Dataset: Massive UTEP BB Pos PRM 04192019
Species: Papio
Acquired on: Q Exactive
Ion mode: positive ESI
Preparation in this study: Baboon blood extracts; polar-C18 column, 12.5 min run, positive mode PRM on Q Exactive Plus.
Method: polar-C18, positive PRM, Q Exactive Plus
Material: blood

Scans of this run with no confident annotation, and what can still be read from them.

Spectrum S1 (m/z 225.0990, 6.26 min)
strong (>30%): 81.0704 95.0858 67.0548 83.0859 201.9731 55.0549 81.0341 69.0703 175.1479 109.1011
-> Reads as inorganic or metal-containing ion. This scan alone may not settle the call. Estimated probability 0.78.

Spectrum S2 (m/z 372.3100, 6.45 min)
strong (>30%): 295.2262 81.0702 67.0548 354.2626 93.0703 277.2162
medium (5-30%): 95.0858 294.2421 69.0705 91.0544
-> Tentative composition C21H42NO4+. This scan alone may not settle the call. Estimated probability 0.85.
Annotated peaks: m/z 67.0548 C5H7+ | m/z 69.0705 C5H9+ | m/z 81.0702 C6H9+ | m/z 91.0544 C7H7+ | m/z 93.0703 C7H9+ | m/z 95.0858 C7H11+ | m/z 277.2162 C18H29O2+ loss of C3H13NO2 | m/z 294.2421 C18H32NO2+ loss of C3H10O2 | m/z 295.2262 C18H31O3+ loss of C3H11NO

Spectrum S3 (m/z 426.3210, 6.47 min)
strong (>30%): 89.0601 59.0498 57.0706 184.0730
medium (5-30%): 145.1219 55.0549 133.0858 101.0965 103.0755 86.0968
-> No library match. Ranked ion formulas (unconfirmed): C24H44NO5+, score 0.79. If C24H44NO5+: main product ions: 145.1219 C8H17O2+, 103.0755 C5H11O2+, 101.0965 C6H13O+, 59.0498 C3H7O+, 57.0706 C4H9+, 55.0549 C4H7+.

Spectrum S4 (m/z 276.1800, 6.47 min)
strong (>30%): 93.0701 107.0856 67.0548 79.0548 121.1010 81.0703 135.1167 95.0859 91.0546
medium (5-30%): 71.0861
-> Tentative composition C13H26NO5+. Estimated probability 0.81.
Annotated peaks: m/z 67.0548 C5H7+ | m/z 71.0861 C5H11+ | m/z 79.0548 C6H7+ loss of C7H19NO5 | m/z 81.0703 C6H9+ loss of C7H17NO5 | m/z 91.0546 C7H7+ loss of C6H19NO5 | m/z 93.0701 C7H9+ loss of C6H17NO5 | m/z 95.0859 C7H11+ loss of C6H15NO5 | m/z 107.0856 C8H11+ loss of C5H15NO5 | m/z 121.1010 C9H13+ loss of C4H13NO5 | m/z 135.1167 C10H15+ loss of C3H11NO5

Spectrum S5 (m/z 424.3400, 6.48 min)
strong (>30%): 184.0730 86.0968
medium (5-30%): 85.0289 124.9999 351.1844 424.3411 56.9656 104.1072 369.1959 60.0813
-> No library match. No formula scored well. Low-mass fragments fit 104.1072 C5H14NO+, 86.0968 C5H12N+, 85.0289 C4H5O2+, 60.0813 C3H10N+.

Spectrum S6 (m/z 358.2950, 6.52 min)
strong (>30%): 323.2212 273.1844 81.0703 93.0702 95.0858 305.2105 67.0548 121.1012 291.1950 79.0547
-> Tentative composition C20H40NO4+. This scan alone may not settle the call. Estimated probability 0.84.
Annotated peaks: m/z 67.0548 C5H7+ | m/z 79.0547 C6H7+ | m/z 81.0703 C6H9+ | m/z 93.0702 C7H9+ | m/z 95.0858 C7H11+ | m/z 121.1012 C9H13+

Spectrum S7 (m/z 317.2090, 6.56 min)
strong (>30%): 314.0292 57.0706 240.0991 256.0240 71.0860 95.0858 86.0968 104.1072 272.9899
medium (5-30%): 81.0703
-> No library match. No formula scored well. Low-mass fragments fit 104.1072 C5H14NO+, 95.0858 C7H11+, 86.0968 C5H12N+, 81.0703 C6H9+, 71.0860 C5H11+, 57.0706 C4H9+.

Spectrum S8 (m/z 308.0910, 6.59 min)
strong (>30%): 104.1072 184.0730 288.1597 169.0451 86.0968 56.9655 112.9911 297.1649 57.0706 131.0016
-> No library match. No formula scored well. Low-mass fragments fit 104.1072 C5H14NO+, 86.0968 C5H12N+, 57.0706 C4H9+.

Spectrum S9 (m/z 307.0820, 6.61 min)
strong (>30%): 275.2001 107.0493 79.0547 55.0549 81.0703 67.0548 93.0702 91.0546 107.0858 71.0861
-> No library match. No formula scored well. Low-mass fragments fit 107.0858 C8H11+, 93.0702 C7H9+, 91.0546 C7H7+, 81.0703 C6H9+, 79.0547 C6H7+, 71.0861 C5H11+, 67.0548 C5H7+, 55.0549 C4H7+.

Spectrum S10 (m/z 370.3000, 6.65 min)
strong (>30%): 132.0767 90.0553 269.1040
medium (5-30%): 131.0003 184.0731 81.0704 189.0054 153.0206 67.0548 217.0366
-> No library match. No formula scored well. Low-mass fragments fit 90.0553 C3H8NO2+, 81.0704 C6H9+, 67.0548 C5H7+.

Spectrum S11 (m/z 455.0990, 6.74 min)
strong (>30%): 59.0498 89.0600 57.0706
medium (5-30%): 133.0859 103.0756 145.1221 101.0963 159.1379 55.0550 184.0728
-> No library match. Ranked ion formulas (unconfirmed): C20H23O10S+, score 0.34. Low-mass fragments fit 89.0600 C4H9O2+, 59.0498 C3H7O+, 57.0706 C4H9+, 55.0550 C4H7+.

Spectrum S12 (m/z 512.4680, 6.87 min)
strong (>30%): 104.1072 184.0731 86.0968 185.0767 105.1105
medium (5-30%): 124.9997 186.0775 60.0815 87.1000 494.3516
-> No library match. No formula scored well. Low-mass fragments fit 104.1072 C5H14NO+, 86.0968 C5H12N+, 60.0815 C3H10N+.

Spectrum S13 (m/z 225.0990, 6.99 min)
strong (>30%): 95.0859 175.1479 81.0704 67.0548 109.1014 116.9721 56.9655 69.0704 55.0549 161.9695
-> Reads as inorganic or metal-containing ion. This scan alone may not settle the call. Estimated probability 0.78.

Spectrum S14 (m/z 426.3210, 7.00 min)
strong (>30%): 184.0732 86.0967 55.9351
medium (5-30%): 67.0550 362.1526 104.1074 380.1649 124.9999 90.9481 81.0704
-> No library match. No formula scored well. Low-mass fragments fit 104.1074 C5H14NO+, 86.0967 C5H12N+, 81.0704 C6H9+, 67.0550 C5H7+.

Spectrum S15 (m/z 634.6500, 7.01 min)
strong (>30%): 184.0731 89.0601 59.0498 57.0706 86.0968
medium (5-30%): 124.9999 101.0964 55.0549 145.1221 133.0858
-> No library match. No formula scored well. Low-mass fragments fit 89.0601 C4H9O2+, 86.0968 C5H12N+, 59.0498 C3H7O+, 57.0706 C4H9+, 55.0549 C4H7+.

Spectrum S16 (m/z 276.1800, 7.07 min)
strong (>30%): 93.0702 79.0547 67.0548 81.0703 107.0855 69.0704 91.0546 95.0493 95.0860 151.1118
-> Tentative composition C13H26NO5+. Estimated probability 0.81.
Annotated peaks: m/z 67.0548 C5H7+ | m/z 69.0704 C5H9+ | m/z 79.0547 C6H7+ loss of C7H19NO5 | m/z 81.0703 C6H9+ loss of C7H17NO5 | m/z 91.0546 C7H7+ loss of C6H19NO5 | m/z 93.0702 C7H9+ loss of C6H17NO5 | m/z 95.0493 C6H7O+ loss of C7H19NO4 | m/z 95.0860 C7H11+ loss of C6H15NO5 | m/z 107.0855 C8H11+ loss of C5H15NO5 | m/z 151.1118 C10H15O+ loss of C3H11NO4

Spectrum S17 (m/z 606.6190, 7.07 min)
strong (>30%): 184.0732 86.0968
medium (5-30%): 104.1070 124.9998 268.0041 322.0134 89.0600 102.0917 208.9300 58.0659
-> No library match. No formula scored well. Low-mass fragments fit 104.1070 C5H14NO+, 89.0600 C4H9O2+, 86.0968 C5H12N+, 58.0659 C3H8N+.

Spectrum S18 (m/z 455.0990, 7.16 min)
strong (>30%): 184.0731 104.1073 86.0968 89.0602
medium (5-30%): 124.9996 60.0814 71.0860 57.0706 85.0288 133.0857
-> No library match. No formula scored well. Low-mass fragments fit 104.1073 C5H14NO+, 89.0602 C4H9O2+, 86.0968 C5H12N+, 85.0288 C4H5O2+, 71.0860 C5H11+, 60.0814 C3H10N+, 57.0706 C4H9+.

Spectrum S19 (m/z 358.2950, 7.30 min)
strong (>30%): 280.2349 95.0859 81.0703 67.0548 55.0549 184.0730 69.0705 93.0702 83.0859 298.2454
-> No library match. No formula scored well. Low-mass fragments fit 95.0859 C7H11+, 93.0702 C7H9+, 83.0859 C6H11+, 81.0703 C6H9+, 69.0705 C5H9+, 67.0548 C5H7+, 55.0549 C4H7+.

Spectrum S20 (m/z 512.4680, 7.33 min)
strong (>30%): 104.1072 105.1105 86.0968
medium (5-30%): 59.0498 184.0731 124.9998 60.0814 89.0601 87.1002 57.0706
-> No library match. No formula scored well. Low-mass fragments fit 104.1072 C5H14NO+, 89.0601 C4H9O2+, 86.0968 C5H12N+, 60.0814 C3H10N+, 59.0498 C3H7O+, 57.0706 C4H9+.

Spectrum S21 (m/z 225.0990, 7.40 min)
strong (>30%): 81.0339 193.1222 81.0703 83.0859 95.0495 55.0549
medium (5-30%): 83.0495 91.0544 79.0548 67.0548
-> Reads as inorganic or metal-containing ion. This scan alone may not settle the call. Estimated probability 0.78.

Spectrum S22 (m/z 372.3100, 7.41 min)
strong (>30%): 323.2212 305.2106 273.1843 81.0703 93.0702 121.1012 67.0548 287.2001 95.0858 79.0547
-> Tentative composition C21H42NO4+. This scan alone may not settle the call. Estimated probability 0.86.
Annotated peaks: m/z 67.0548 C5H7+ | m/z 79.0547 C6H7+ | m/z 81.0703 C6H9+ | m/z 93.0702 C7H9+ | m/z 95.0858 C7H11+ | m/z 121.1012 C9H13+

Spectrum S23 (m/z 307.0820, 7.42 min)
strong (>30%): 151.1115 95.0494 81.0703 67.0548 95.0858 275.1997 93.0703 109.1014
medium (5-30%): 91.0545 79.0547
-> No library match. Ranked ion formulas (unconfirmed): C15H15O7+, score 0.60. If C15H15O7+: fragment formulas: 95.0858 C7H11+, 95.0494 C6H7O+, 93.0703 C7H9+, 91.0545 C7H7+, 81.0703 C6H9+, 79.0547 C6H7+, 67.0548 C5H7+.

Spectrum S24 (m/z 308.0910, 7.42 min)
strong (>30%): 81.0704 95.0495 95.0859 67.0548 151.1117 69.0704 79.0547 152.1149 96.0894 55.0549
-> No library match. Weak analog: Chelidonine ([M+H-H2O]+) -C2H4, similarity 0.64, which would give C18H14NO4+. Ranked ion formulas (unconfirmed): C10H18N3O6S+, score 0.08. Low-mass fragments fit 95.0859 C7H11+, 81.0704 C6H9+, 79.0547 C6H7+, 69.0704 C5H9+, 67.0548 C5H7+, 55.0549 C4H7+.

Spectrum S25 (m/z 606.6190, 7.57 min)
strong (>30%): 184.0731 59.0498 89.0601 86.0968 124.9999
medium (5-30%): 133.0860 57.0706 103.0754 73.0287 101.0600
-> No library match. No formula scored well. Low-mass fragments fit 89.0601 C4H9O2+, 86.0968 C5H12N+, 73.0287 C3H5O2+, 59.0498 C3H7O+, 57.0706 C4H9+.

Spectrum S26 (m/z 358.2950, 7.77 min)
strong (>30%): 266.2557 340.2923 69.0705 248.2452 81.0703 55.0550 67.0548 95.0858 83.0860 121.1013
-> Tentative composition C20H40NO4+. This scan alone may not settle the call. Estimated probability 0.75.
Annotated peaks: m/z 55.0550 C4H7+ | m/z 67.0548 C5H7+ | m/z 69.0705 C5H9+ | m/z 81.0703 C6H9+ | m/z 83.0860 C6H11+ | m/z 95.0858 C7H11+ | m/z 121.1013 C9H13+

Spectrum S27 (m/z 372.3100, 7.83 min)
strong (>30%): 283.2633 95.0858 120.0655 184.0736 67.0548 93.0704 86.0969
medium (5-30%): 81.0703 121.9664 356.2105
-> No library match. Ranked ion formulas (unconfirmed): C21H42NO4+, score 0.61. If C21H42NO4+: fragment formulas: 283.2633 C18H35O2+, 95.0858 C7H11+, 93.0704 C7H9+, 81.0703 C6H9+, 67.0548 C5H7+.

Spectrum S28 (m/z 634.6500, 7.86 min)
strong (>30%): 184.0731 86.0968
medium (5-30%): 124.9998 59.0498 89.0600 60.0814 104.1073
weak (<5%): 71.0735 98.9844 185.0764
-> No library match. No formula scored well. Low-mass fragments fit 104.1073 C5H14NO+, 89.0600 C4H9O2+, 86.0968 C5H12N+, 60.0814 C3H10N+, 59.0498 C3H7O+.

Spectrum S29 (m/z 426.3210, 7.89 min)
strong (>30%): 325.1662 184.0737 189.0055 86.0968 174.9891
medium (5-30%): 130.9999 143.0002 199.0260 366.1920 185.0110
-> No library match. No formula scored well. Low-mass fragments fit 86.0968 C5H12N+.

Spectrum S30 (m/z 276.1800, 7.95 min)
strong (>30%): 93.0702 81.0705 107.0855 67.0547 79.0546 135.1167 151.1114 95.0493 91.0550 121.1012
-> Tentative composition C13H26NO5+. Estimated probability 0.81.
Annotated peaks: m/z 67.0547 C5H7+ | m/z 79.0546 C6H7+ loss of C7H19NO5 | m/z 81.0705 C6H9+ loss of C7H17NO5 | m/z 91.0550 C7H7+ loss of C6H19NO5 | m/z 93.0702 C7H9+ loss of C6H17NO5 | m/z 95.0493 C6H7O+ loss of C7H19NO4 | m/z 107.0855 C8H11+ loss of C5H15NO5 | m/z 121.1012 C9H13+ loss of C4H13NO5 | m/z 135.1167 C10H15+ loss of C3H11NO5 | m/z 151.1114 C10H15O+ loss of C3H11NO4
